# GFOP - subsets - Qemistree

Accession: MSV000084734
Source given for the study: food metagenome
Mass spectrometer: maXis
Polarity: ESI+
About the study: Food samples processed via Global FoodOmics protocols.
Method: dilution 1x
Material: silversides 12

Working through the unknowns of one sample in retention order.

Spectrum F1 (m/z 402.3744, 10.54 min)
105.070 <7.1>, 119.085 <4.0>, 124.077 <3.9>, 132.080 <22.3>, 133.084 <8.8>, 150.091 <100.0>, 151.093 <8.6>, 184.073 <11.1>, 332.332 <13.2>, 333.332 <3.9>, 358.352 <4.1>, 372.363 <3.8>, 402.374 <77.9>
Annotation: Likely formula C27H47NO ([M+H]+, ion C27H48NO+).
Chance of each structure for C27H47NO [M+H]+: N-octadecyl-3-phenylpropanamide, CCCCCCCCCCCCCCCCCCNC(=O)CCc1ccccc1 0.18; CCCCCCCCCCCCCCCCCCNC(=O)c1ccc(CC)cc1 (in silico) 0.11; other 0.71
Assigned peaks: m/z 105.070 C8H9+; m/z 119.085 C9H11+; m/z 132.080 C9H10N+; m/z 150.091 C9H12NO+; m/z 332.332 C23H42N+ (loss of C4H6O); m/z 402.374 C27H48NO+ (precursor)

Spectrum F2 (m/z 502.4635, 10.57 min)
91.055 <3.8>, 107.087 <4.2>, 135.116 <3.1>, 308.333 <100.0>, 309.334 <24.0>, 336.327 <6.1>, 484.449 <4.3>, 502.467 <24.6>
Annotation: Best ion formula, uncertain: C33H60NO2+.
Assigned peaks: m/z 308.333 C21H42N+ (loss of C12H18O2); m/z 336.327 C22H42NO+ (loss of C11H18O); m/z 484.449 C33H58NO+ (loss of H2O)

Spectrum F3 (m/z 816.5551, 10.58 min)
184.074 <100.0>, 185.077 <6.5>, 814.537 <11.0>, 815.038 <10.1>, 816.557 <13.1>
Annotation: Best ion formula, uncertain: C47H79NO8P+. Likely class: Glycerophospholipids.
Assigned peaks: m/z 184.074 C5H15NO4P+; m/z 816.557 C47H79NO8P+ (precursor)

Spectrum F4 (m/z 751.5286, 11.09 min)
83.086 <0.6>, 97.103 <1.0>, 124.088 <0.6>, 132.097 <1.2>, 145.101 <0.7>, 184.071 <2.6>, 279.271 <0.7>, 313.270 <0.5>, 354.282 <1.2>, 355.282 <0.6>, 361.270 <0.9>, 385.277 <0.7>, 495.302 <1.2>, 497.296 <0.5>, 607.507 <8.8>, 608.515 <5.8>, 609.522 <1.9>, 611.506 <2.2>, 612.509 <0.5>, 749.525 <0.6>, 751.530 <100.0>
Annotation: By mass alone: 145.101 C11H13+, 83.086 C6H11+.

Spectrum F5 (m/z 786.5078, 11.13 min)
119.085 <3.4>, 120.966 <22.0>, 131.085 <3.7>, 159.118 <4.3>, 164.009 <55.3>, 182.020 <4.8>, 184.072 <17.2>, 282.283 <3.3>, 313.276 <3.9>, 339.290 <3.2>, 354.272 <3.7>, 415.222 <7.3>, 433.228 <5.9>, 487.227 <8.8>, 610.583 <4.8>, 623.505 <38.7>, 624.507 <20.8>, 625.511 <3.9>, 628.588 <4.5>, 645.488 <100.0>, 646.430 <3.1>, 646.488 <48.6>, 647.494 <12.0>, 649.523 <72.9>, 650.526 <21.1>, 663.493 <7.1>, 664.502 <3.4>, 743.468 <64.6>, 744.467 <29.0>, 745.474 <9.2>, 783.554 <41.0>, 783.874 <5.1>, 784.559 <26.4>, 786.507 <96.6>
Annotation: Best ion formula, uncertain: C43H74NNaO8P+.

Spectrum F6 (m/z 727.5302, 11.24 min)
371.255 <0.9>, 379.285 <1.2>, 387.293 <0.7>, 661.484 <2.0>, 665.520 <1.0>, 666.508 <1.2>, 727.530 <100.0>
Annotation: Best ion formula, uncertain: C41H76O8P+. This scan alone may not settle the call.

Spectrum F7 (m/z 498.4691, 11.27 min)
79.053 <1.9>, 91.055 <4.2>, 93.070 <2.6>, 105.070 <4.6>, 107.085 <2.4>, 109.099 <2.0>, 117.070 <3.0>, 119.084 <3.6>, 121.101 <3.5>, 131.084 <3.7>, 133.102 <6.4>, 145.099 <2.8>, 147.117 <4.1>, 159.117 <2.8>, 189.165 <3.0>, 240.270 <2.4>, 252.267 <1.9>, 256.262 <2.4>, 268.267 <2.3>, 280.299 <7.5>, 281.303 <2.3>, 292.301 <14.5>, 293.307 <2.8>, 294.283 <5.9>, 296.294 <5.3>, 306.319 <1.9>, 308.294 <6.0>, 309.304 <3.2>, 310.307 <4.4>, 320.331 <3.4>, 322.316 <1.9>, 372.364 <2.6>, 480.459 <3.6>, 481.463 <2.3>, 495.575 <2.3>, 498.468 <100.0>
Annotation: Best ion formula, uncertain: C34H60NO+.
Assigned peaks: m/z 79.053 C6H7+; m/z 91.055 C7H7+; m/z 93.070 C7H9+; m/z 105.070 C8H9+; m/z 107.085 C8H11+; m/z 117.070 C9H9+; m/z 119.084 C9H11+; m/z 121.101 C9H13+; m/z 133.102 C10H13+; m/z 147.117 C11H15+; m/z 159.117 C12H15+; m/z 252.267 C17H34N+; m/z 256.262 C16H34NO+; m/z 280.299 C19H38N+; m/z 292.301 C20H38N+; m/z 296.294 C19H38NO+; m/z 308.294 C20H38NO+ (loss of C14H22); m/z 320.331 C22H42N+ (loss of C12H18O); m/z 372.364 C26H46N+ (loss of C8H14O); m/z 481.463 C34H59N+•; m/z 498.468 C34H60NO+ (precursor)

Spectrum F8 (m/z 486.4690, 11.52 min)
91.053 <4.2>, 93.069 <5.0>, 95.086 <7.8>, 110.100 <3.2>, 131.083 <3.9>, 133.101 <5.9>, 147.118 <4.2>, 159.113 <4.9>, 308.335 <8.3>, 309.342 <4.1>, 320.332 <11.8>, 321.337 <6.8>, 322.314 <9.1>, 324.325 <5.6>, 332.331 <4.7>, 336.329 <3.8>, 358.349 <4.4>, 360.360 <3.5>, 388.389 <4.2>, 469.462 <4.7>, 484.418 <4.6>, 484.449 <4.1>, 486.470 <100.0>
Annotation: Best ion formula, uncertain: C33H60NO+. This scan alone may not settle the call.
Chance of each structure for C33H59NO [M+H]+: CCCCNCCOC1CCC2(C)C(=CCC3C2CCC2(C)C(C(C)CCCC(C)C)CCC32)C1 0.10; CC(C)CCCC(C)C1CCC2C3CC=C4CC(OCCCCCCN)CCC4(C)C3CCC12C 0.05; CC(CCCCCCCN)CCCC(C)C1CCC2C3CC=C4CC(O)CCC4(C)C3CCC12C 0.05; CC(C)CCCC(C)C1CCC2C3CC=C4CC(O)(CCCCCCN)CCC4(C)C3CCC12C 0.04; CC(C)CCCC(C)C1CCC2C3CCC4=CC(NCCCCCCO)CCC4(C)C3CCC12C 0.03; other 0.73
Assigned peaks: m/z 91.053 C7H7+; m/z 93.069 C7H9+; m/z 95.086 C7H11+; m/z 133.101 C10H13+; m/z 320.332 C22H42N+ (loss of C11H18O); m/z 324.325 C21H42NO+ (loss of C12H18); m/z 332.331 C23H42N+ (loss of C10H18O); m/z 360.360 C25H46N+ (loss of C8H14O); m/z 469.462 C33H59N+•; m/z 486.470 C33H60NO+ (precursor)

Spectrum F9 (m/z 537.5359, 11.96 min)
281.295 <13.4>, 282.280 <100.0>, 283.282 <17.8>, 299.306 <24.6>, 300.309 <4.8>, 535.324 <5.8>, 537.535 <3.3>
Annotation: Tentatively N-[2-(hexadecanoylamino)ethyl]hexadecanamide, CCCCCCCCCCCCCCCC(=O)NCCNC(=O)CCCCCCCCCCCCCCC or a related isomer (C34H68N2O2, [M+H]+). Likely class: Fatty Acyls.
Chance of each structure for C34H68N2O2 [M+H]+: N-[2-(hexadecanoylamino)ethyl]hexadecanamide, CCCCCCCCCCCCCCCC(=O)NCCNC(=O)CCCCCCCCCCCCCCC 0.68; other 0.32
Assigned peaks: m/z 281.295 C18H37N2+; m/z 282.280 C18H36NO+; m/z 299.306 C18H39N2O+; m/z 537.535 C34H69N2O2+ (precursor)

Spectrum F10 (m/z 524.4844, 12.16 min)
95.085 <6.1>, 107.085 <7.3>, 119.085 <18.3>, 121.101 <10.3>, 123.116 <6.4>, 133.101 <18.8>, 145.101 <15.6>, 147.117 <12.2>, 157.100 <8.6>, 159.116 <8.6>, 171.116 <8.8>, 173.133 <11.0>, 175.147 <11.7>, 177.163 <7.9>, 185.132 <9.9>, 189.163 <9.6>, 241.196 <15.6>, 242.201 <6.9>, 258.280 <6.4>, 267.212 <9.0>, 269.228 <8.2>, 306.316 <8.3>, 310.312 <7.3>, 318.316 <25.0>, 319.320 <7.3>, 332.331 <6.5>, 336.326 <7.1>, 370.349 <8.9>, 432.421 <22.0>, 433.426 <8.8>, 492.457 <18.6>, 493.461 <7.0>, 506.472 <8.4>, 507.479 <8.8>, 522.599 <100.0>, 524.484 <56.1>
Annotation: Losses from the precursor: CH4O to 492.457. By mass alone: 173.133 C13H17+, 171.116 C13H15+, 147.117 C11H15+, 145.101 C11H13+, 133.101 C10H13+, 121.101 C9H13+, 119.085 C9H11+, 107.085 C8H11+, 95.085 C7H11+.

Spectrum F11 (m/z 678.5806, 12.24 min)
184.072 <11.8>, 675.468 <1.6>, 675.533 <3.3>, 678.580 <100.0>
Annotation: Best ion formula, uncertain: C38H81NO6P+. Likely class: Glycerophospholipids.
Assigned peaks: m/z 184.072 C5H15NO4P+; m/z 678.580 C38H81NO6P+ (precursor)

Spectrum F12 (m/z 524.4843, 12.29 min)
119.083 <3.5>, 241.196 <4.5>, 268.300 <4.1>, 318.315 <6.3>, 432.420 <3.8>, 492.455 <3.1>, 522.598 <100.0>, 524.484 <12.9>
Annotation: Best ion formula, uncertain: C36H62NO+. Much of the strong signal is not assigned to this ion.

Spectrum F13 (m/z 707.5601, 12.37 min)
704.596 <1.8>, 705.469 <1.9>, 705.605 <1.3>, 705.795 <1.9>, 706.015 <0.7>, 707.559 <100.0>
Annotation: Best ion formula, uncertain: C41H78NaO7+. What was isolated is the M+2 isotope of that ion.

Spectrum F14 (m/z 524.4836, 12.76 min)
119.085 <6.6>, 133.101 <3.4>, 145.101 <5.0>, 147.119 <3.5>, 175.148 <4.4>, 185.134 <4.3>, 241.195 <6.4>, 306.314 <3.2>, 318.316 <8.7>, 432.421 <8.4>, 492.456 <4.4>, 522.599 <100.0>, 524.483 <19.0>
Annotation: Best ion formula, uncertain: C36H62NO+. Much of the strong signal is not assigned to this ion.

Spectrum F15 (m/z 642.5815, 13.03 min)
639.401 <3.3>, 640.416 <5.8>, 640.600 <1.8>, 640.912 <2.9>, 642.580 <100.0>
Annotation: Composition C42H76NO3+; not identified further. This scan alone may not settle the call.

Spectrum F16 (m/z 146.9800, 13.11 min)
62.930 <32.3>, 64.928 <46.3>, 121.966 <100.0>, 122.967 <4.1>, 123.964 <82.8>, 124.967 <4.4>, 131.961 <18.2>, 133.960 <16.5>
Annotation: Reads as inorganic or metal-containing ion.
